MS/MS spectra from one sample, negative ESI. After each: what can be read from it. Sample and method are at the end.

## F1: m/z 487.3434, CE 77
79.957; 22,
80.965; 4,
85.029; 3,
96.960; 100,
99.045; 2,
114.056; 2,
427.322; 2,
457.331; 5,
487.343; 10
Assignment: Best ion formula, uncertain: C30H47O5-. Much of the strong signal is not assigned to this ion. The spectrum may be mixed. RT 5.7 min.

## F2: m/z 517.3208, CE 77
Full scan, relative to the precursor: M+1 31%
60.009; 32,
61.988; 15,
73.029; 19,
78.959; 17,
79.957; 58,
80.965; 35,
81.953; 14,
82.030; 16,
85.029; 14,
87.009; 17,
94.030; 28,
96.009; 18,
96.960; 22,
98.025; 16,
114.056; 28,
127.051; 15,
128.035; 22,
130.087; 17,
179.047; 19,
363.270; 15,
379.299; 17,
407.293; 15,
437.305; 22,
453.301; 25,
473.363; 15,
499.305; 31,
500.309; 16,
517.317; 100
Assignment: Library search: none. Formula: undetermined. By mass alone: 130.087 C6H12NO2-, 128.035 C5H6NO3-, 127.051 C5H7N2O2-, 114.056 C5H8NO2-, 98.025 C4H4NO2-, 96.009 C4H2NO2-, 94.030 C5H4NO-, 87.009 C3H3O3-, 85.029 C4H5O2-, 82.030 C4H4NO-, 73.029 C3H5O2-. RT 5.8 min.

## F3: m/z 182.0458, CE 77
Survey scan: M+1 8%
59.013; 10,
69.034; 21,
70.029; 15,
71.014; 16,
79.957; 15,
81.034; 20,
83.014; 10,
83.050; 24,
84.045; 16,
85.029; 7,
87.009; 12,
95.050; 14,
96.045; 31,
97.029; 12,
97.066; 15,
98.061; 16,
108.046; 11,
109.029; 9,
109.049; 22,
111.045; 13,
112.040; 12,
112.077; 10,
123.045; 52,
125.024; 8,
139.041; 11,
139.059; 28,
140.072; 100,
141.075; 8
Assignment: Best ion formula, uncertain: C8H8NO4-. Estimated probability 0.87. RT 5.8 min.
Assigned peaks: 59.013: C2H3O2- | 69.034: C4H5O- | 70.029: C3H4NO- | 71.014: C3H3O2- | 81.034: C5H5O- | 83.014: C4H3O2- (C4H5NO2 lost) | 83.050: C5H7O- (C3HNO3 lost) | 84.045: C4H6NO- (C4H2O3 lost) | 85.029: C4H5O2- (C4H3NO2 lost) | 87.009: C3H3O3- (C5H5NO lost) | 95.050: C6H7O- (C2HNO3 lost) | 96.045: C5H6NO- (C3H2O3 lost) | 97.029: C5H5O2- (C3H3NO2 lost) | 98.061: C5H8NO- (C3O3 lost) | 108.046: C6H6NO- (C2H2O3 lost) | 109.029: C6H5O2- (C2H3NO2 lost) | 111.045: C6H7O2- (C2HNO2 lost) | 112.040: C5H6NO2- (C3H2O2 lost) | 123.045: C7H7O2- (CHNO2 lost) | 125.024: C6H5O3- (C2H3NO lost)

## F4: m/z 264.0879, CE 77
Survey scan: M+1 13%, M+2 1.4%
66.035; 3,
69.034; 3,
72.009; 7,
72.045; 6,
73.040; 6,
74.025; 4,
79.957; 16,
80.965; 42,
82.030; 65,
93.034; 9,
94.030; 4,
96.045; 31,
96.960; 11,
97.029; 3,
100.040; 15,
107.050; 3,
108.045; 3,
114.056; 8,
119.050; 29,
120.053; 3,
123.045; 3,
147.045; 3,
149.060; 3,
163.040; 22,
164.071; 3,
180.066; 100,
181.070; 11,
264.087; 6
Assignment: Likely formula C13H15NO5 ([M-H]-, ion C13H14NO5-). Class: Carboxylic acids and derivatives. Estimated probability 0.88. RT 5.8 min.
Assigned peaks: 72.009: C2H2NO2- | 72.045: C3H6NO- | 74.025: C2H4NO2- | 82.030: C4H4NO- | 93.034: C6H5O- | 94.030: C5H4NO- | 96.045: C5H6NO- | 100.040: C4H6NO2- | 114.056: C5H8NO2- | 119.050: C8H7O- | 163.040: C9H7O3- | 180.066: C9H10NO3- (C4H4O2 lost) | 264.087: C13H14NO5- precursor
Structure candidates for C13H15NO5 [M-H]-, most likely first: O=CCCC(=O)NC(Cc1ccc(O)cc1)C(=O)O (in silico), p=0.12 | other, p=0.88

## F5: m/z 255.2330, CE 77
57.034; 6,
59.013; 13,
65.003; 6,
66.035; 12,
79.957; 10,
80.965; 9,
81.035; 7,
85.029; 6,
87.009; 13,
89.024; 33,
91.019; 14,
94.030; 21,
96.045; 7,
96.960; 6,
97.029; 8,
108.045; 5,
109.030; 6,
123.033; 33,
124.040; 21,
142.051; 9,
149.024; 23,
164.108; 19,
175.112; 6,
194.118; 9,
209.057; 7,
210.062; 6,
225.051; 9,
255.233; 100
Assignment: Best ion formula, uncertain: C16H31O2-. May be an in-source fragment. The spectrum may be mixed. RT 5.8 min.

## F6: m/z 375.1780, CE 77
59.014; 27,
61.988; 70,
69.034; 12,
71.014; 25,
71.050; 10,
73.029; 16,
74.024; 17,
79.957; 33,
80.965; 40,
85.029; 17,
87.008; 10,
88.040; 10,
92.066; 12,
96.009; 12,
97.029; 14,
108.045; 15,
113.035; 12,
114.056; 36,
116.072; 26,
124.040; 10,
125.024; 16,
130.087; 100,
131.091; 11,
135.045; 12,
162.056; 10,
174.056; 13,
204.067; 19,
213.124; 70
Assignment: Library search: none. Formula candidates: C17H31N2O3S2-, score 0.80; C16H27N2O8-, score 0.08. If C17H31N2O3S2-: assigned ions: 213.124 C10H17N2O3-, 204.067 C11H10NO3-, 174.056 C10H8NO2-, 162.056 C9H8NO2-, 135.045 C8H7O2-, 130.087 C6H12NO2-, 125.024 C6H5O3-, 124.040 C6H6NO2-, 116.072 C5H10NO2-, 114.056 C5H8NO2-, 113.035 C4H5N2O2-, 108.045 C6H6NO-, 97.029 C5H5O2-, 96.009 C4H2NO2-, 88.040 C3H6NO2-, 87.008 C3H3O3-, 85.029 C4H5O2-, 80.965 HO3S-, 74.024 C2H4NO2-, 73.029 C3H5O2-, 71.050 C4H7O-, 71.014 C3H3O2-, 69.034 C4H5O-, 59.014 C2H3O2-. The spectrum may be mixed. RT 5.8 min.

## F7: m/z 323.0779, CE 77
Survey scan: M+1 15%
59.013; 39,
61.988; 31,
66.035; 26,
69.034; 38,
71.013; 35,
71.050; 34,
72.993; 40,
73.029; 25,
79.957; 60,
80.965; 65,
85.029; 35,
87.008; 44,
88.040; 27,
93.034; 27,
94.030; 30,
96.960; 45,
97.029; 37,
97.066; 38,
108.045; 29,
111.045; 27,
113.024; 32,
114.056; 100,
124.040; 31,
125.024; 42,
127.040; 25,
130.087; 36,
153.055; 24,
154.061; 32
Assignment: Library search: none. Formula: undetermined. By mass alone: 153.055 C8H9O3-, 130.087 C6H12NO2-, 127.040 C6H7O3-, 125.024 C6H5O3-, 124.040 C6H6NO2-, 114.056 C5H8NO2-, 113.024 C5H5O3-, 111.045 C6H7O2-, 108.045 C6H6NO-, 97.066 C6H9O-, 97.029 C5H5O2-, 94.030 C5H4NO-, 93.034 C6H5O-, 88.040 C3H6NO2-, 87.008 C3H3O3-, 85.029 C4H5O2-, 73.029 C3H5O2-, 72.993 C2HO3-, 71.050 C4H7O-, 71.013 C3H3O2-, 69.034 C4H5O-, 66.035 C4H4N-, 59.013 C2H3O2-. RT 5.8 min.

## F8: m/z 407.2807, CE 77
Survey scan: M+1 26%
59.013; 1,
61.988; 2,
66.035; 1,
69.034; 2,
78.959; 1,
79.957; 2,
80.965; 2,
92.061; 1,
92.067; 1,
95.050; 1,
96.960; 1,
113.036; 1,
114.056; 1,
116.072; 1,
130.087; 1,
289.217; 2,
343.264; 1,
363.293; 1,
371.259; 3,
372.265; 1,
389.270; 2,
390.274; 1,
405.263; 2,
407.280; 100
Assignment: Ion formula C24H39O5-; adduct and structure open. RT 5.8 min.

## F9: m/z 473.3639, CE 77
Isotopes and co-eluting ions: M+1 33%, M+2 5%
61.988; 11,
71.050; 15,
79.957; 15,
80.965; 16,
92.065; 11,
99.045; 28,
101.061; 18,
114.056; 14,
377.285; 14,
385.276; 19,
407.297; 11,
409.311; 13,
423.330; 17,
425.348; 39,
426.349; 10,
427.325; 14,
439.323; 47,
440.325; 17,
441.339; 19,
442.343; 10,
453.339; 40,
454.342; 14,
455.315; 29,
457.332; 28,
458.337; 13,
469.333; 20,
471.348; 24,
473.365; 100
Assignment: Ion formula C30H49O4-; adduct and structure open. RT 5.8 min.

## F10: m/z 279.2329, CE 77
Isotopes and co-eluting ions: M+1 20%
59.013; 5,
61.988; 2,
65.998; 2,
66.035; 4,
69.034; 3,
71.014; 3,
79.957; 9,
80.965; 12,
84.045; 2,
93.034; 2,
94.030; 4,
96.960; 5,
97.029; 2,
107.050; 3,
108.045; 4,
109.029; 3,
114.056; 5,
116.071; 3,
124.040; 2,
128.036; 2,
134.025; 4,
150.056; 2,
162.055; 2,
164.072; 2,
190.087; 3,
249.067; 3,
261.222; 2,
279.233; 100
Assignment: Ion formula C18H31O2-; adduct and structure open. RT 5.9 min.

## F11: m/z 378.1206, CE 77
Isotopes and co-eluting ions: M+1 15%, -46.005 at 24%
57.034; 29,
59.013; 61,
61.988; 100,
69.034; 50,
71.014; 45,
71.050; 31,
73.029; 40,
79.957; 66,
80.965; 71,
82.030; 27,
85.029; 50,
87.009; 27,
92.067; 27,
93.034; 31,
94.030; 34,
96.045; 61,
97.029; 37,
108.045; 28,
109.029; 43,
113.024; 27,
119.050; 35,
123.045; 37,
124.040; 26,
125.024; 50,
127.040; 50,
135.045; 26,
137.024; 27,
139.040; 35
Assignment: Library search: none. Formula: undetermined. By mass alone: 139.040 C7H7O3-, 127.040 C6H7O3-, 125.024 C6H5O3-, 124.040 C6H6NO2-, 123.045 C7H7O2-, 113.024 C5H5O3-, 109.029 C6H5O2-, 108.045 C6H6NO-, 97.029 C5H5O2-, 96.045 C5H6NO-, 94.030 C5H4NO-, 93.034 C6H5O-, 87.009 C3H3O3-, 85.029 C4H5O2-, 82.030 C4H4NO-, 73.029 C3H5O2-, 71.050 C4H7O-, 71.014 C3H3O2-, 69.034 C4H5O-, 59.013 C2H3O2-, 57.034 C3H5O-. RT 5.9 min.

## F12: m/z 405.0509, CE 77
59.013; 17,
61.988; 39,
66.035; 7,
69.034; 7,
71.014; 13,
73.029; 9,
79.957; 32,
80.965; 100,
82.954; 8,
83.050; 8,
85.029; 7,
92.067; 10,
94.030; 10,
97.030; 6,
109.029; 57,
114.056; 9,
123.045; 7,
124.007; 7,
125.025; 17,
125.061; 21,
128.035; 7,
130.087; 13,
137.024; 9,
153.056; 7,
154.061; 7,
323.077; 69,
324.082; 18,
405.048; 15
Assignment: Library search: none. Formula candidates: C16H13N4O7S-, score 0.59. If C16H13N4O7S-: peaks explained: 323.077 C16H11N4O4-, 154.061 C6H8N3O2-, 153.056 C8H9O3-, 137.024 C7H5O3-, 128.035 C5H6NO3-, 125.025 C6H5O3-, 124.007 C2H6NO3S-, 123.045 C7H7O2-, 109.029 C6H5O2-, 97.030 C5H5O2-, 94.030 C5H4NO-, 85.029 C4H5O2-, 83.050 C5H7O-, 80.965 HO3S-, 73.029 C3H5O2-, 71.014 C3H3O2-, 69.034 C4H5O-, 66.035 C4H4N-, 59.013 C2H3O2-. The spectrum may be mixed. RT 5.9 min.

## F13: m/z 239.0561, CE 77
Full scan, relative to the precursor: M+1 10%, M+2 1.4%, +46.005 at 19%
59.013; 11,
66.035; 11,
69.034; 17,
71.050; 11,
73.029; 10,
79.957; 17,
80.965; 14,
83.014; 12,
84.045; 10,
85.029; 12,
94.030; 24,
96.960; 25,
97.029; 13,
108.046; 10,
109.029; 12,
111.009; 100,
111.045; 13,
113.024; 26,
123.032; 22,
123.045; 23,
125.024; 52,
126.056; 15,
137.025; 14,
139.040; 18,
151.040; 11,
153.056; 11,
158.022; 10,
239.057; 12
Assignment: Best ion formula, uncertain: C11H11O6-. Estimated probability 0.79. RT 5.9 min.
Assigned peaks: 59.013: C2H3O2- | 69.034: C4H5O- | 71.050: C4H7O- | 73.029: C3H5O2- | 83.014: C4H3O2- | 85.029: C4H5O2- | 97.029: C5H5O2- | 109.029: C6H5O2- | 111.009: C5H3O3- | 111.045: C6H7O2- | 113.024: C5H5O3- | 123.045: C7H7O2- | 125.024: C6H5O3- | 137.025: C7H5O3- | 139.040: C7H7O3- | 151.040: C8H7O3- (C3H4O3 lost) | 153.056: C8H9O3- (C3H2O3 lost) | 239.057: C11H11O6- precursor

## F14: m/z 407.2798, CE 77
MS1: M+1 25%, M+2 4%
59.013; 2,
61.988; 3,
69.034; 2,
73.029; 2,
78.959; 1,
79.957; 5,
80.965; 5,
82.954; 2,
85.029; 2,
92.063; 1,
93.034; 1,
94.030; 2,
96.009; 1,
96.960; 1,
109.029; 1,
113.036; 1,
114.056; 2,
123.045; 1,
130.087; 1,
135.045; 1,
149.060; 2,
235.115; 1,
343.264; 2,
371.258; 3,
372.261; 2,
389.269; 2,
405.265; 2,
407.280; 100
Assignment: Best ion formula, uncertain: C24H39O5-. RT 5.9 min.

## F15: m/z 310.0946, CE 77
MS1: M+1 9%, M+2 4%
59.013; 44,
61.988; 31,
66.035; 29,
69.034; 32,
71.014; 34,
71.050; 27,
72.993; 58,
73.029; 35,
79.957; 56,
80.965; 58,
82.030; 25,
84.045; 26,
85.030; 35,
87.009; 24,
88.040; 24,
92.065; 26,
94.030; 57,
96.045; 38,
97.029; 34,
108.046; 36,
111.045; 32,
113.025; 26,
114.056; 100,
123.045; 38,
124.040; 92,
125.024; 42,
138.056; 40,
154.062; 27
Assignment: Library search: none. Formula: undetermined. By mass alone: 138.056 C7H8NO2-, 125.024 C6H5O3-, 124.040 C6H6NO2-, 123.045 C7H7O2-, 114.056 C5H8NO2-, 113.025 C5H5O3-, 111.045 C6H7O2-, 108.046 C6H6NO-, 97.029 C5H5O2-, 96.045 C5H6NO-, 94.030 C5H4NO-, 88.040 C3H6NO2-, 87.009 C3H3O3-, 85.030 C4H5O2-, 84.045 C4H6NO-, 82.030 C4H4NO-, 73.029 C3H5O2-, 72.993 C2HO3-, 71.050 C4H7O-, 71.014 C3H3O2-, 69.034 C4H5O-, 66.035 C4H4N-, 59.013 C2H3O2-. RT 5.9 min.

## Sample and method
Organism listed for the study: Mus musculus
Mass spectrometer: Thermo Q Exactive Orbitrap
Study design: Germ-free NOD mice were colonized with stool microbiota from human trial participants who did or did not respond to short-chain fatty acid biotherapy. Stool metabolomes of the pups were compared between mice receiving responder and non-responder microbiota.
Sample: material: Feces; chromatography: HILIC; Merck SeQuant ZIC-pHILIC (150 x 2.1mm,5um)
Title: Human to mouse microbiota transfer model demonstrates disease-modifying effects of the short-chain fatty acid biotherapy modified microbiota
